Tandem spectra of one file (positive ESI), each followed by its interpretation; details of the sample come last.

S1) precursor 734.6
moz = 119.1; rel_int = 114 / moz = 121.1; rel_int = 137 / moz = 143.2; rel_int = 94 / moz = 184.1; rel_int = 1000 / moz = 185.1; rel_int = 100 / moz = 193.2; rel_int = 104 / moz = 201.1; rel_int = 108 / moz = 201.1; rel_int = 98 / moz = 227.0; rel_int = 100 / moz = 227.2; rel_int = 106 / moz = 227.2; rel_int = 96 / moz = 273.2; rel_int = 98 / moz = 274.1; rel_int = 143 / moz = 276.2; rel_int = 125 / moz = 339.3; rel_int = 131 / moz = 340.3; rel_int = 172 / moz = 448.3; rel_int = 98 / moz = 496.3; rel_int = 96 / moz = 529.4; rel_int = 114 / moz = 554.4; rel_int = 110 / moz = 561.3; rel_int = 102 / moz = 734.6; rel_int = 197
Best ion formula, uncertain: C40H81NO8P+. Retention 610 s.

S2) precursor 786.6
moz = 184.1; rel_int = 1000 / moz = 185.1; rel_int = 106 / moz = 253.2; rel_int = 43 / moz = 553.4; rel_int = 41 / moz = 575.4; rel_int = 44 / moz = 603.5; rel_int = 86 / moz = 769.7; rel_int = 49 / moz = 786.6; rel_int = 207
Best ion formula, uncertain: C44H85NO8P+. Retention 616 s.

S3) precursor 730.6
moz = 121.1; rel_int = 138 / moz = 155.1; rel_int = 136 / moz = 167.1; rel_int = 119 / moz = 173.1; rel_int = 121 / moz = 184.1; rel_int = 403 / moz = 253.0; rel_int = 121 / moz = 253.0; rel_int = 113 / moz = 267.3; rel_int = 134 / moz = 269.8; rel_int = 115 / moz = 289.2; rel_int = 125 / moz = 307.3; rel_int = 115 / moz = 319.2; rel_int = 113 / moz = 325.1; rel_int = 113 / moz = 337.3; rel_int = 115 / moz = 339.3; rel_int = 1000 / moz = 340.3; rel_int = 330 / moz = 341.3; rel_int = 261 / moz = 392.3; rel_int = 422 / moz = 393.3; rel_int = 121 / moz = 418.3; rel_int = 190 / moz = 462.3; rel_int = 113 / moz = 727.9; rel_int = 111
Best ion formula, uncertain: C41H81NO7P+. Retention 656 s.

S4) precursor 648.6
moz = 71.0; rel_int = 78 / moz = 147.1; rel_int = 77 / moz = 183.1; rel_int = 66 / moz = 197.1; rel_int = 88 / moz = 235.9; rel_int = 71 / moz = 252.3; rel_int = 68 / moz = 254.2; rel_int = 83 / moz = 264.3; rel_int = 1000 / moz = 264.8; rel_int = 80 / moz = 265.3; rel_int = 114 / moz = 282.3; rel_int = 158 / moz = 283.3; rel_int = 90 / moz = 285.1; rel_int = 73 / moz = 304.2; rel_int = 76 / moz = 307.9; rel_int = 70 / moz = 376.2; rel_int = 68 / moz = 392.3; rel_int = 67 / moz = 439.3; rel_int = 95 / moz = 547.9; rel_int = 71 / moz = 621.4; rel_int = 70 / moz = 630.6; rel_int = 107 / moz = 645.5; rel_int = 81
Best ion formula, uncertain: C42H82NO3+. Retention 666 s.

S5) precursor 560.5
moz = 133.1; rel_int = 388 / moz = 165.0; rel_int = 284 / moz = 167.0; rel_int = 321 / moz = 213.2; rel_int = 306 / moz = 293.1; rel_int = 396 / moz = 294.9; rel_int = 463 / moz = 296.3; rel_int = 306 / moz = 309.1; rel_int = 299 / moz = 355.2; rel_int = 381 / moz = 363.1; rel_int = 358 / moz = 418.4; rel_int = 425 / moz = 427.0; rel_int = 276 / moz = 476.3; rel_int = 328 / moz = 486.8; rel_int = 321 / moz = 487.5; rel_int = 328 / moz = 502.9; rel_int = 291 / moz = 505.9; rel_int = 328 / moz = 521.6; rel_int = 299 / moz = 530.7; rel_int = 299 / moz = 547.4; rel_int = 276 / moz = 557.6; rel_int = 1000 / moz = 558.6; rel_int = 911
Best ion formula, uncertain: C34H67NNaO3+. This ion alone may not settle the call. Retention 670 s.

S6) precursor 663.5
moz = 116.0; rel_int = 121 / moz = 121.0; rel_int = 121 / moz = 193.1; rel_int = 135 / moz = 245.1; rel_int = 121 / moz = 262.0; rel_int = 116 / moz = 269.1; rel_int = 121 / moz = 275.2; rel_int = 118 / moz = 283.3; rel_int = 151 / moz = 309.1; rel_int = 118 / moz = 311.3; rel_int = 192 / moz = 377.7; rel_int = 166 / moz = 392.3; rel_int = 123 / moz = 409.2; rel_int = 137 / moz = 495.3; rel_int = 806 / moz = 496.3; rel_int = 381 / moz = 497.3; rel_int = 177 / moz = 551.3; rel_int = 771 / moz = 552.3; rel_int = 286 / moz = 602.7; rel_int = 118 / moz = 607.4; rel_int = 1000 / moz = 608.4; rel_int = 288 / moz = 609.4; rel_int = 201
Best ion formula, uncertain: C42H64O4P+. Retention 698 s.

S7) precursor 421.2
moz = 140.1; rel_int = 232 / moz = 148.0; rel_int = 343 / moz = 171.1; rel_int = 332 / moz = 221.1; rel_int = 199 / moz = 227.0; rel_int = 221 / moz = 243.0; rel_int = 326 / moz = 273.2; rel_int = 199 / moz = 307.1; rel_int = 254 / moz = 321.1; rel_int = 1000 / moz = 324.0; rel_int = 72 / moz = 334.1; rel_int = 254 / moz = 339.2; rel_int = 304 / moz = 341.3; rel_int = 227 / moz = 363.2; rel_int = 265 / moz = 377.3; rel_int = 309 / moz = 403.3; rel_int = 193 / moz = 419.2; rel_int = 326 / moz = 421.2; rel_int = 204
Best structure, with high confidence: Tri(butoxyethyl)phosphate, CCCCOCCOP(=O)(OCCOCCCC)OCCOCCCC (C18H39O7P, [M+Na]+). Retention 740 s.

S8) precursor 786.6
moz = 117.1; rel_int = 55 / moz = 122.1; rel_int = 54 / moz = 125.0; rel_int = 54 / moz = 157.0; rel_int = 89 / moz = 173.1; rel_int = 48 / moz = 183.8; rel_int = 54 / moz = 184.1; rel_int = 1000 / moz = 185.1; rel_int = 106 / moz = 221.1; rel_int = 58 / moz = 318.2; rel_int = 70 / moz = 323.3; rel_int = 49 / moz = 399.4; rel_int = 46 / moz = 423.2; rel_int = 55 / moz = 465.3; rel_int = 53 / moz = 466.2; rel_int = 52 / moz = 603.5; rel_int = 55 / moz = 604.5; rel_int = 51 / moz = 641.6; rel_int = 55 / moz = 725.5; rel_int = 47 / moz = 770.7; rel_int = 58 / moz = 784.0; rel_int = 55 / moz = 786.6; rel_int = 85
Best ion formula, uncertain: C44H85NO8P+. Retention 750 s.

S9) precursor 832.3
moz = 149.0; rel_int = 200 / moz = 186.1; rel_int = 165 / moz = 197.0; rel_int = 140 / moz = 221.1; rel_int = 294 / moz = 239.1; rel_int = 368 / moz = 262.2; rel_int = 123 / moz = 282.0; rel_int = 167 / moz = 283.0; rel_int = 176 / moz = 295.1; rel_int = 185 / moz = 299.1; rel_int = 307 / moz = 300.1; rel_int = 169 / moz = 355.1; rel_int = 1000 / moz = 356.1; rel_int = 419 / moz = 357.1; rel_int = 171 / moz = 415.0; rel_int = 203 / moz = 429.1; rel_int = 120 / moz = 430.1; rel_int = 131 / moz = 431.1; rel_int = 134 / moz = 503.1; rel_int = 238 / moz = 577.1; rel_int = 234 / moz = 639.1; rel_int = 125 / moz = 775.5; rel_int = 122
Best ion formula, uncertain: C35H46NO22+. Retention 754 s.

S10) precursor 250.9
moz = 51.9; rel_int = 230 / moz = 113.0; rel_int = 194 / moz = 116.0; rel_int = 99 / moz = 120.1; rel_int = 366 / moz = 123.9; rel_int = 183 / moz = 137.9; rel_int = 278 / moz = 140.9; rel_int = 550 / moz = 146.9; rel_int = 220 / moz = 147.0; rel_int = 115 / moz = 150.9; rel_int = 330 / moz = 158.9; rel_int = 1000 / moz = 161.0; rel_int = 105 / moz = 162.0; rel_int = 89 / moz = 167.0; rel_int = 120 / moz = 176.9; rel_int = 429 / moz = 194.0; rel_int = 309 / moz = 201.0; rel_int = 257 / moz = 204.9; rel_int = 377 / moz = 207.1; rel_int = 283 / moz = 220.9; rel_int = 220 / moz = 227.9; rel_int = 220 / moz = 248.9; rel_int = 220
Likely inorganic or metal-containing ion. Retention 794 s.

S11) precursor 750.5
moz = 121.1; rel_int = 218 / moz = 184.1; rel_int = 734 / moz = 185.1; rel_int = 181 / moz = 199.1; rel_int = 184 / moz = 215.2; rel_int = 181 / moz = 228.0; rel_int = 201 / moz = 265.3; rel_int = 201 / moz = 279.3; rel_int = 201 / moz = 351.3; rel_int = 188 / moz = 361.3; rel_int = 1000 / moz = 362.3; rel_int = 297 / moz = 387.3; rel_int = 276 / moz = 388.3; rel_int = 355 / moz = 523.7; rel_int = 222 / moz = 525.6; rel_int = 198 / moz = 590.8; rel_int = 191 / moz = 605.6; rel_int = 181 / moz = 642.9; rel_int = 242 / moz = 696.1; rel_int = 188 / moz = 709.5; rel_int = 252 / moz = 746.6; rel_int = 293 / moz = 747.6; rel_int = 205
Best ion formula, uncertain: C43H77NO7P+. Retention 798 s.

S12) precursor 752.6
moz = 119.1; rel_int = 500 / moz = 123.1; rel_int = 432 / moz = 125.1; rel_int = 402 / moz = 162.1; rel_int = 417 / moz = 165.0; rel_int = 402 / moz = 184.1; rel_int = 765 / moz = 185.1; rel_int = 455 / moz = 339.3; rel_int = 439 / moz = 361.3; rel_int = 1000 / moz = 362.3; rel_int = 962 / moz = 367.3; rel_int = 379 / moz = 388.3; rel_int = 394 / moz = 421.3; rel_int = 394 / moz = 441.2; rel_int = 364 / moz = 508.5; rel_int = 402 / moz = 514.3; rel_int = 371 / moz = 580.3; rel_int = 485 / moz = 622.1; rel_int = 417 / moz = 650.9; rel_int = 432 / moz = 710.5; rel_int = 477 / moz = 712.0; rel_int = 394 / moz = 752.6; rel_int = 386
Best ion formula, uncertain: C43H79NO7P+. Retention 800 s.

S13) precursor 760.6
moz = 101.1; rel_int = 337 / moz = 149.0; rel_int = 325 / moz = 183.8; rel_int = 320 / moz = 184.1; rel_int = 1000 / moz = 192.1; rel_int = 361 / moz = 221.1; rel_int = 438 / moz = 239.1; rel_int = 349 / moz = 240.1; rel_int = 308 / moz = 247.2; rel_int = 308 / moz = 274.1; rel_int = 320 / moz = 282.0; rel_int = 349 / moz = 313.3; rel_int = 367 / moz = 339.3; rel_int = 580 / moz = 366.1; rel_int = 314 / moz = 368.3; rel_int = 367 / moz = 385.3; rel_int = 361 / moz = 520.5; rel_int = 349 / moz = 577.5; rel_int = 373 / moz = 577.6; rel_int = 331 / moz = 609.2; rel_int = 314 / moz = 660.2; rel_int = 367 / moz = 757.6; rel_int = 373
Best ion formula, uncertain: C42H83NO8P+. Retention 801 s.

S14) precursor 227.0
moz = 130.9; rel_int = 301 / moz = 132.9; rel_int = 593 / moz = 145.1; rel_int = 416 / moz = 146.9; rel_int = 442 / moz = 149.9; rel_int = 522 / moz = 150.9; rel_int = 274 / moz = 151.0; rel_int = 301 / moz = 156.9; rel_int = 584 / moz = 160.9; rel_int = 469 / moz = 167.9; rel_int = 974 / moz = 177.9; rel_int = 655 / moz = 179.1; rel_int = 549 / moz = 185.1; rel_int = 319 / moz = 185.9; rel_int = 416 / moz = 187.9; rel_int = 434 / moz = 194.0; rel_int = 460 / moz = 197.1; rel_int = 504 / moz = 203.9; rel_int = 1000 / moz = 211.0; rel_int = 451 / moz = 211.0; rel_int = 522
Likely inorganic or metal-containing ion. Retention 811 s.

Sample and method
Species: Homo sapiens
Acquired on: maXis
Sample: extract: ethyl acetate then methanol; material: sputum; clinical group: cystic fibrosis
Data set: Old Sputum Longitudinal
MassIVE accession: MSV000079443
